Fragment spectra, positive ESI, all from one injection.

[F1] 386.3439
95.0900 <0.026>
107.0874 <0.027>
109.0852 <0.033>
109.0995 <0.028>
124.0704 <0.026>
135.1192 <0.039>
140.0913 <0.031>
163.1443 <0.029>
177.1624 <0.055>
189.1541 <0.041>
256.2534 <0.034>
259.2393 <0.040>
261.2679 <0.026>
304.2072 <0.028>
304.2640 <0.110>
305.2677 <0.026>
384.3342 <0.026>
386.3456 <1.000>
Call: Unassigned. Retention time: 497 s.

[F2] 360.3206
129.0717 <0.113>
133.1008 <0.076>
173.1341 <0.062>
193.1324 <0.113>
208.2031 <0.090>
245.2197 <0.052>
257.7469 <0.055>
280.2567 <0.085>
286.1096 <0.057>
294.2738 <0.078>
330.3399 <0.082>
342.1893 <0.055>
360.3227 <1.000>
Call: Composition C22H43NNaO+; not identified further. This ion alone may not settle the call. Retention time: 500 s.

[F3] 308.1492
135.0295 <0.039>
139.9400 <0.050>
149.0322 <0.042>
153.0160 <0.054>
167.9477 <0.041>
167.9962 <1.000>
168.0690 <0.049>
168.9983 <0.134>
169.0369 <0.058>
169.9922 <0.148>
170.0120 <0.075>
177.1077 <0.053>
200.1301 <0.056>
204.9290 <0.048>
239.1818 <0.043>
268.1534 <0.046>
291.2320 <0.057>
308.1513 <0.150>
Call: Best ion formula, uncertain: C17H26NS2+. This scan alone may not settle the call. Much of the strong signal is not assigned to this ion. Retention time: 503 s.

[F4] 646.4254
137.0668 <0.099>
216.1431 <0.087>
234.1469 <0.180>
235.1263 <0.049>
244.1306 <0.091>
262.1466 <0.141>
263.1369 <0.059>
280.1532 <0.204>
281.1690 <0.046>
312.3297 <0.176>
338.3443 <0.067>
414.2532 <0.128>
474.2788 <0.144> C25H41NNaO6+
526.3858 <0.057>
534.3008 <0.072> C27H45NNaO8+
586.4058 <0.370> C33H57NNaO6+
587.4366 <0.096>
646.4310 <1.000> C35H61NNaO8+ (precursor)
Call: Ion C35H61NNaO8+, likely [M+Na]+ of C35H61NO8; structure open. This scan alone may not settle the call. Retention time: 503 s.

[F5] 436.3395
97.0971 <0.091>
123.1212 <0.121>
133.1156 <0.093>
137.1344 <0.096>
146.0587 <0.117>
149.0244 <1.000> C8H5O3+
158.0022 <0.089>
167.9941 <0.176>
178.0459 <0.107>
180.0033 <0.097>
182.9495 <0.095>
266.0998 <0.130>
306.1429 <0.096>
307.0860 <0.097>
364.3535 <0.102> C24H46NO+
390.3576 <0.117>
390.3891 <0.117>
403.1081 <0.093>
Call: Best ion formula, uncertain: C26H46NO4+. This scan alone may not settle the call. Retention time: 510 s.

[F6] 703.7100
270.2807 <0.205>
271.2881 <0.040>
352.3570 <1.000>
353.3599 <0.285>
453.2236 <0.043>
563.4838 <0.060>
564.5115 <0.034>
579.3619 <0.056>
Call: Possibly a dimer of the ion at 352.3570. Ranked ion formulas (unconfirmed): C46H91N2O2+ (47% of fragment height). Retention time: 515 s.

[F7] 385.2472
102.0125 <0.269>
104.0033 <0.092>
109.1004 <0.072> C8H13+
118.9766 <0.305>
122.0944 <0.092>
160.9959 <0.784>
183.0439 <0.057>
199.1418 <0.064>
203.1301 <0.080> C11H15N4+
219.0597 <0.062>
258.2603 <0.062>
262.0855 <0.092>
273.1212 <1.000> C11H21N4S2+
273.1794 <0.066>
273.2112 <0.078> C13H29N4S+
340.3685 <0.071>
383.3448 <0.070>
385.2427 <0.309> C19H37N4S2+ (precursor)
Call: Ion C19H37N4S2+, likely [M+H]+ of C19H36N4S2; structure open. Retention time: 516 s.
Structure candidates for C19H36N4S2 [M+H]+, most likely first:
  4,6-bis(octylsulfanyl)-1,3,5-triazin-2-amine, CCCCCCCCSc1nc(N)nc(SCCCCCCCC)n1, p=0.23
  6-(dioctylamino)-1H-1,3,5-triazine-2,4-dithione, CCCCCCCCN(CCCCCCCC)c1nc(=S)[nH]c(=S)[nH]1, p=0.09
  CCCCC(CC)CSc1nc(N)nc(SCC(CC)CCCC)n1 (in silico), p=0.07
  6-[bis(2-ethylhexyl)amino]-1H-1,3,5-triazine-2,4-dithione, CCCCC(CC)CN(CC(CC)CCCC)c1nc(=S)[nH]c(=S)[nH]1, p=0.03
  not listed, p=0.58

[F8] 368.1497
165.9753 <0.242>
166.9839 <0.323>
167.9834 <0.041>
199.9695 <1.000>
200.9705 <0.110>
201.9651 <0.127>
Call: Best ion formula, uncertain: C19H30NS3+. Much of the strong signal is not assigned to this ion. Retention time: 521 s.

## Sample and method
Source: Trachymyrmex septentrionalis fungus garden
Acquired on: maXis
Run details: method: C18 UHPLC, maXis Q-TOF ESI; extract: DCM:MeOH 2:1; material: fungus garden
Project: 20180213 NSF FGA metadata MassIVE
Keywords: Fungus-growing Ants, Trachymyrmex septentrionalis
